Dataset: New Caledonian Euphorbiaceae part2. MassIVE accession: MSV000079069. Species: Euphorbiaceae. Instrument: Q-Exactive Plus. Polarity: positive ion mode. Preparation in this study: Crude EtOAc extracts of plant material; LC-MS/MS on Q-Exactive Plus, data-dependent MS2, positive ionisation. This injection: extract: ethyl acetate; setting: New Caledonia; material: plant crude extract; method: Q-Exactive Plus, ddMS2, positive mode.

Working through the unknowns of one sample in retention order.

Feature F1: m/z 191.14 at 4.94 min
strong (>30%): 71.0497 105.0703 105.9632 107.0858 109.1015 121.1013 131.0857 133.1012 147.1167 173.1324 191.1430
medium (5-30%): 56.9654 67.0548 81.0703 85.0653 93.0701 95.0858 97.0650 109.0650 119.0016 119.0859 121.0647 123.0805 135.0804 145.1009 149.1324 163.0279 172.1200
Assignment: Fragments with one fitting formula: 149.1324 C11H17+, 147.1167 C11H15+, 145.1009 C11H13+, 133.1012 C10H13+, 131.0857 C10H11+, 109.1015 C8H13+, 97.0650 C6H9O+, 95.0858 C7H11+, 85.0653 C5H9O+, 81.0703 C6H9+, 71.0497 C4H7O+, 67.0548 C5H7+.

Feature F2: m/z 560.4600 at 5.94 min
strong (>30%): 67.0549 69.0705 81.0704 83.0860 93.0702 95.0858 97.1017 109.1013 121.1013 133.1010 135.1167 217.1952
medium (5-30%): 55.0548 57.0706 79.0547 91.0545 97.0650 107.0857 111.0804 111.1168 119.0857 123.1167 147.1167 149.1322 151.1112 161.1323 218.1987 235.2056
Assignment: Fragments with one fitting formula: 161.1323 C12H17+, 147.1167 C11H15+, 135.1167 C10H15+, 133.1010 C10H13+, 123.1167 C9H15+, 119.0857 C9H11+, 111.1168 C8H15+, 111.0804 C7H11O+, 109.1013 C8H13+, 107.0857 C8H11+, 97.1017 C7H13+, 97.0650 C6H9O+, 95.0858 C7H11+, 93.0702 C7H9+, 91.0545 C7H7+, 83.0860 C6H11+, 81.0704 C6H9+, 79.0547 C6H7+, 69.0705 C5H9+, 67.0549 C5H7+, 55.0548 C4H7+.

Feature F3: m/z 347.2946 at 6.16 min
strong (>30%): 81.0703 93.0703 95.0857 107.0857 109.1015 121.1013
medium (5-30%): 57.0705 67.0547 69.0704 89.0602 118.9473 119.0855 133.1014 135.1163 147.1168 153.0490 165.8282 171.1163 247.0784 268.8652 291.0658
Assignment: Fragments with one fitting formula: 147.1168 C11H15+, 133.1014 C10H13+, 119.0855 C9H11+, 109.1015 C8H13+, 107.0857 C8H11+, 95.0857 C7H11+, 93.0703 C7H9+, 89.0602 C4H9O2+, 81.0703 C6H9+, 69.0704 C5H9+, 67.0547 C5H7+, 57.0705 C4H9+.
